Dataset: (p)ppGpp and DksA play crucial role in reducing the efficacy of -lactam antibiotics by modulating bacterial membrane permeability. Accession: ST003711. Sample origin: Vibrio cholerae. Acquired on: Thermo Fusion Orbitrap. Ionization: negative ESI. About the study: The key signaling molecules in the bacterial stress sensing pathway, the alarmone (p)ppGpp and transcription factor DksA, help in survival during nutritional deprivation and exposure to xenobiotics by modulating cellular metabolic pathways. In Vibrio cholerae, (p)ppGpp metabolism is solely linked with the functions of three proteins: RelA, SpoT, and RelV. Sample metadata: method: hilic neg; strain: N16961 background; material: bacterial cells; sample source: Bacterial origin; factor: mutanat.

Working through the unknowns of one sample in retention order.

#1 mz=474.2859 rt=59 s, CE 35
55.9954 1
59.0134 1 C2H3O2-
142.8837 1
205.1590 4 C14H21O-
206.1625 3
458.2544 3 C26H36NO6-
474.2853 100 C27H40NO6- precursor
ID: Best ion formula, uncertain: C27H40NO6-. This scan alone may not settle the call.

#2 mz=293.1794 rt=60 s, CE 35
79.9570 7
96.9597 87 HO4S-
220.1464 5
221.1544 10 C14H21O2-
236.1047 6
293.1788 100 C14H29O4S- precursor
ID: Ion C14H29O4S-, likely [M-H]- of C14H30O4S; structure open. Likely class: Organic sulfuric acids and derivatives.
Possible structures for C14H30O4S [M-H]- (probability): Myristyl sulfate, CCCCCCCCCCCCCCOS(=O)(=O)O: 30%; sodium-tetradecyl-sulfate, CCCCC(CC)CCC(CC(C)C)OS(=O)(=O)O: 11%; none of these: 59%

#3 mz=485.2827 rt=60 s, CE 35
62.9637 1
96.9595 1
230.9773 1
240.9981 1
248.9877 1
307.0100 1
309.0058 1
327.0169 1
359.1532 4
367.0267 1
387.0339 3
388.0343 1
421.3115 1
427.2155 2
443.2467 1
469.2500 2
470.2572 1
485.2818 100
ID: Best ion formula, uncertain: C29H42O4P-.

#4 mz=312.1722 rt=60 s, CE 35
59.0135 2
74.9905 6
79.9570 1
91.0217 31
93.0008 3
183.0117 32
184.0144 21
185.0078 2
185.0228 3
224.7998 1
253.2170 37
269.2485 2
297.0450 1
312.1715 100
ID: Ion C17H27O3S-, likely [M-H]- of C17H28O3S; structure open. The selected precursor is its M+1 isotope peak.

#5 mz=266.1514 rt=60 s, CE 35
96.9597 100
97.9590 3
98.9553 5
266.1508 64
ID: [M-H]- of C12H26O4S; probably Dodecyl sulfate, CCCCCCCCCCCCOS(=O)(=O)O or a near isomer. Likely class: Organic sulfuric acids and derivatives. The selected precursor is its M+1 isotope peak.

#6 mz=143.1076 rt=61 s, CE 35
59.0135 100 C2H3O2-
143.1073 61 C8H15O2- precursor
ID: Ion C8H15O2-, likely [M-H]- of C8H16O2; structure open.
Possible structures for C8H16O2 [M-H]- (probability): Hexyl acetate, CCCCCCOC(C)=O: 25%; none of these: 75%

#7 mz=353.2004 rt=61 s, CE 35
59.0135 12 C2H3O2-
96.9597 4
253.2167 4 C16H29O2-
255.2327 100 C16H31O2-
256.2360 4
308.3036 9
309.3066 5
353.1973 7 C16H33O6S- precursor
ID: Ion C16H33O6S-, likely [M+CH3COO]- of C14H30O4S; structure open. Likely class: Organic sulfuric acids and derivatives. Another ion of the same compound would help confirm this. The spectrum may be mixed.

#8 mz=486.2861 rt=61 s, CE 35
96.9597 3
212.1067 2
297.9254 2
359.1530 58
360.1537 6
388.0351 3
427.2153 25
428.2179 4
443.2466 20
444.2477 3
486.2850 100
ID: Best ion formula, uncertain: C29H42O4P-. The selected precursor is its M+1 isotope peak.

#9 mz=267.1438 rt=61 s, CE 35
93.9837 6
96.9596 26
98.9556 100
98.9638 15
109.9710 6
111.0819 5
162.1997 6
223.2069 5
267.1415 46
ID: Best ion formula, uncertain: C12H25O4S-. The selected precursor is its M+2 isotope peak. The spectrum may be mixed.

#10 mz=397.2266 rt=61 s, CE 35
59.0134 14 C2H3O2-
80.9647 8 HO3S-
81.0341 15 C5H5O-
83.0500 40 C5H7O-
92.9818 7 CHO5-
96.9598 45 HO4S-
150.0005 7
150.0106 7
212.2055 7
253.2171 11 C16H29O2-
255.2310 8
307.3004 43
397.2260 100 C18H37O7S- precursor
ID: Ion formula C18H37O7S-; adduct and structure open. Likely class: Organic sulfuric acids and derivatives. This scan alone may not settle the call.

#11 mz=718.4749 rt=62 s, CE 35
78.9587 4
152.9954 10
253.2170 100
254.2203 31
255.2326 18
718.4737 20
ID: Best ion formula, uncertain: C38H70O10P-.

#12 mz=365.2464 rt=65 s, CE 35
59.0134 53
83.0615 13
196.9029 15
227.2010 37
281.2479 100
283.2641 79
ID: Formula candidates: C18H38O5P- (score 0.68, explains 81%); C19H38ClO4- (score 0.29, explains 81%). If right, neutral C18H39O5P, [M-H]-. Under C18H38O5P-: assigned ions: 283.2641 C18H35O2-, 281.2479 C18H33O2-, 227.2010 C14H27O2-, 59.0134 C2H3O2-.

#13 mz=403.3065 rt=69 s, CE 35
59.0135 100 C2H3O2-
61.9880 3
97.0653 5 C6H9O-
255.2326 15 C16H31O2-
275.1652 4
ID: Best ion formula, uncertain: C22H43O6-.

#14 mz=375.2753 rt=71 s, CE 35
57.9622 9
59.0135 100 C2H3O2-
61.9881 43
87.0081 15 C3H3O3-
97.0653 17 C6H9O-
107.0499 9 C7H7O-
203.0813 10
232.1082 19
233.1120 20
291.1894 17
ID: Best ion formula, uncertain: C20H39O6-.

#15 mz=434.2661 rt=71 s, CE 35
59.0135 6 C2H3O2-
374.2443 100 C21H32N3O3-
375.2477 10
ID: Ion C23H36N3O5-, likely [M+CH3COO]- of C21H33N3O3; structure open. Likely class: Benzene and substituted derivatives.
Possible structures for C21H33N3O3 [M+CH3COO]- (probability): CC(C)(C)C(=O)Nc1cc(NC(=O)C(C)(C)C)cc(NC(=O)C(C)(C)C)c1: 31%; N-[3,5-bis(3-methylbutanoylamino)phenyl]-3-methylbutanamide, CC(C)CC(=O)Nc1cc(NC(=O)CC(C)C)cc(NC(=O)CC(C)C)c1: 4%; none of these: 65%

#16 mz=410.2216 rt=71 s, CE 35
59.0134 67 C2H3O2-
61.9878 100
185.0143 28
292.2079 25
403.8599 29
ID: Best ion formula, uncertain: C21H33ClN3O3-. Another ion of the same compound would help confirm this.

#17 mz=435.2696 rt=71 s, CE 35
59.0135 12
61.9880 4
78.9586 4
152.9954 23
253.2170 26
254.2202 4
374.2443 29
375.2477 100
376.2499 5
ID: Best ion formula, uncertain: C23H36N3O5-. The selected precursor is its M+1 isotope peak.

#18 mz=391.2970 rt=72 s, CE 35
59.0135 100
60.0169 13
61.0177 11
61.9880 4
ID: Ion formula C21H41O6-; adduct and structure open. The selected precursor is its M+2 isotope peak.

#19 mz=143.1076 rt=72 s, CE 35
59.0135 100 C2H3O2-
143.1073 56 C8H15O2- precursor
ID: Ion C8H15O2-, likely [M-H]- of C8H16O2; structure open.
Possible structures for C8H16O2 [M-H]- (probability): Hexyl acetate, CCCCCCOC(C)=O: 25%; none of these: 75%

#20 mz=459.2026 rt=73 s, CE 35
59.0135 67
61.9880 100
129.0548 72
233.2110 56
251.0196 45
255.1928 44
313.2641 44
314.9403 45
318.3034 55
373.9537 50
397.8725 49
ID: Ion formula C25H31O8-; adduct and structure open. This scan alone may not settle the call. Much of the strong signal is not assigned to this ion.

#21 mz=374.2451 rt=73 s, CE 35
59.0135 6 C2H3O2-
61.9878 2
69.0413 1
76.0167 1
84.0268 1
87.0082 1 C3H3O3-
99.0444 1 C5H7O2-
139.8815 1
146.1415 1
225.1214 1
232.1089 6 C12H14N3O2-
259.7621 1
289.1786 2 C16H23N3O2-•
290.1866 2 C16H24N3O2-
305.8622 1
374.2444 100 C21H32N3O3- precursor
ID: Best ion formula, uncertain: C21H32N3O3-. This scan alone may not settle the call.

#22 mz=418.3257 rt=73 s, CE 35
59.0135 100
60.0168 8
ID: Ion formula C23H45O6-; adduct and structure open. The selected precursor is its M+1 isotope peak.

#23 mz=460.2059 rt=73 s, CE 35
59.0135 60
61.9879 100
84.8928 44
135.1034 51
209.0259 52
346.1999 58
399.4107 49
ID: Ion formula C25H31O8-; adduct and structure open. The selected precursor is its M+1 isotope peak.

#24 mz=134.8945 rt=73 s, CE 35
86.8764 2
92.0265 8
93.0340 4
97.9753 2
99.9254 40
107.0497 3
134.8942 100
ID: No annotation.

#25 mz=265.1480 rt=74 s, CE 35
59.0134 12 C2H3O2-
73.8908 6
93.0761 6
96.9597 100 HO4S-
96.9995 6
141.0745 7 C8H13S-
145.8145 6
149.9889 9
149.9988 9
150.0075 10
150.0146 7
150.9063 6
204.9757 7
205.1594 15
224.1422 7
237.0079 7
261.1342 6
265.1473 52 C12H25O4S- precursor
ID: [M-H]- of C12H26O4S; a weak lead is Dodecyl sulfate, CCCCCCCCCCCCOS(=O)(=O)O or something close to it. Likely class: Organic sulfuric acids and derivatives. This scan alone may not settle the call.
Possible structures for C12H26O4S [M-H]- (probability): Dodecyl sulfate, CCCCCCCCCCCCOS(=O)(=O)O: 68%; none of these: 32%
